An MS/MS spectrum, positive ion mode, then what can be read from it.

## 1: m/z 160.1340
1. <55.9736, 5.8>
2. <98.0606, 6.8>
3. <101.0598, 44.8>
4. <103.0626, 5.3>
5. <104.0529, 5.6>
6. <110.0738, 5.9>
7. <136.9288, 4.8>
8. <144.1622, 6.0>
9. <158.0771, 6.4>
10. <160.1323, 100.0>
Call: Best ion formula, uncertain: C8H18NO2+. This scan alone may not settle the call. tR 0.3 min.

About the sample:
Source: Homo sapiens
MS platform: maXis
Study design: Human gastrointestinal mucosal biopsies and stool were profiled by untargeted LC-MS metabolomics. Aqueous and organic extraction fractions were measured separately.
Preparation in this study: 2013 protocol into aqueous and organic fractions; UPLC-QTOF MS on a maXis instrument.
Method: aqueous extract, maXis
Material: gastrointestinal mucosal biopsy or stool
Dataset: Human dataset
Accession: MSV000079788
